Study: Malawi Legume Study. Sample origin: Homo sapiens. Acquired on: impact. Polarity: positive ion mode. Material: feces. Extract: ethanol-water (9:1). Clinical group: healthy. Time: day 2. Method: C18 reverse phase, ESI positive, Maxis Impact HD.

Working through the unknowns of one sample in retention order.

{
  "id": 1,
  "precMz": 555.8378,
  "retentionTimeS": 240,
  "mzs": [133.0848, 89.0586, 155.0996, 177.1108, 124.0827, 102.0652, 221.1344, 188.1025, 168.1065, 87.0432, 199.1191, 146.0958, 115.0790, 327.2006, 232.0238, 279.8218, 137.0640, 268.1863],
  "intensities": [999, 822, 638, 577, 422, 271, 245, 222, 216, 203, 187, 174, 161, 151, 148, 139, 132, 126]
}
Fragments with one fitting formula: 102.0652 C3H8N3O+, 89.0586 C4H9O2+, 87.0432 C4H7O2+. Often a marker: 89.0586 (polyethylene glycol unit); isomers are possible.

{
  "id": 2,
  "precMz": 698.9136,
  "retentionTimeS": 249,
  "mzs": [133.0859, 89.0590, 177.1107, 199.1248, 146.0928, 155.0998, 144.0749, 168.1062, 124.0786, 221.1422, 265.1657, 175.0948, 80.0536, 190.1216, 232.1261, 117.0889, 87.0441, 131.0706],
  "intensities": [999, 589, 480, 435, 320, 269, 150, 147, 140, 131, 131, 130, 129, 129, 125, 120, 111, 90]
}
Fragments with one fitting formula: 89.0590 C4H9O2+, 87.0441 C4H7O2+. Often a marker: 89.0590 (polyethylene glycol unit); isomers are possible.

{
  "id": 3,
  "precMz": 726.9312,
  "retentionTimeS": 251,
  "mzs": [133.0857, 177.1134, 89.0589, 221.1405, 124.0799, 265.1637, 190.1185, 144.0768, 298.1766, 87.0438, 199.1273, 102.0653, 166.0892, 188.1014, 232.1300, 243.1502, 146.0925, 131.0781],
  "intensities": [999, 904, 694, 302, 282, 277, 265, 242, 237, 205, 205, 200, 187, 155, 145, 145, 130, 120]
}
Fragments with one fitting formula: 102.0653 C3H8N3O+, 89.0589 C4H9O2+, 87.0438 C4H7O2+. Often a marker: 89.0589 (polyethylene glycol unit); isomers are possible.

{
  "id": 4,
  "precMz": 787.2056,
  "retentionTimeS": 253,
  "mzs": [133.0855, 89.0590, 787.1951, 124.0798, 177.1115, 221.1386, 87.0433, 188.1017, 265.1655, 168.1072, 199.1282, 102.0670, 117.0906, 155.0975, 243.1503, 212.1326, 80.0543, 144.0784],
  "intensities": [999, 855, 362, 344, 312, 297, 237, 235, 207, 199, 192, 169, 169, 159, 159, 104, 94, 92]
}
Fragments with one fitting formula: 89.0590 C4H9O2+, 87.0433 C4H7O2+. Often a marker: 89.0590 (polyethylene glycol unit); isomers are possible.

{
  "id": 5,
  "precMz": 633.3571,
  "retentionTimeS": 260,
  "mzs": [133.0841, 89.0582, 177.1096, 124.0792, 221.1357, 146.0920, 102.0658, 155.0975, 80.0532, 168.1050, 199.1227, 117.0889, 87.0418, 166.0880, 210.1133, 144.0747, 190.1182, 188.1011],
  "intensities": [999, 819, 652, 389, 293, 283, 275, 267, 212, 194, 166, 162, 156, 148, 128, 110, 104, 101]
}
Ion formula probably C33H54NaO10+. Another ion of the same compound would help confirm this. Much of the strong signal is not assigned to this ion.

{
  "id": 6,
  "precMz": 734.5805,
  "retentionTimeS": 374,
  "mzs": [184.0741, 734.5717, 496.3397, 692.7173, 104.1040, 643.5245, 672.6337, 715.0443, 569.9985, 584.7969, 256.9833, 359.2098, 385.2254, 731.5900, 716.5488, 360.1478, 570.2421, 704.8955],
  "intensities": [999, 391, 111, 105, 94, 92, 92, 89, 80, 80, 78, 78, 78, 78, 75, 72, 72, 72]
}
Ion formula probably C39H81N3O7P+. Confidence 0.56.
Peak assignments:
- 496.3397 C24H51NO7P+
- 184.0741 C5H15NO4P+

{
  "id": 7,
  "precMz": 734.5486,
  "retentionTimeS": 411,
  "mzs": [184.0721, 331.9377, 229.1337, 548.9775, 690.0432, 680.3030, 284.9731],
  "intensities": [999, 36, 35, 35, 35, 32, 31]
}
Ion formula probably C43H77NO6P+.
Peak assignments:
- 184.0721 C5H15NO4P+

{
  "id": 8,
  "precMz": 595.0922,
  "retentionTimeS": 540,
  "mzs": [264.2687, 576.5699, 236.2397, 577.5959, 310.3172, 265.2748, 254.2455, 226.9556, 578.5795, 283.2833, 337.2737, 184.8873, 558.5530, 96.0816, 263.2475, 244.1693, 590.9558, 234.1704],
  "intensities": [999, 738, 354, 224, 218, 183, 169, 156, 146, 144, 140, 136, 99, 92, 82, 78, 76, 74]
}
Fragments with one fitting formula: 96.0816 C6H10N+.

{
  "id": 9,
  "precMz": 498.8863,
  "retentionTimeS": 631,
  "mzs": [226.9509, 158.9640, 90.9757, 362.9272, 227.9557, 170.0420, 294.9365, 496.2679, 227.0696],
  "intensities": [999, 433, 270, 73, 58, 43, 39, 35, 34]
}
Likely inorganic or metal-containing ion. Confidence 0.80.
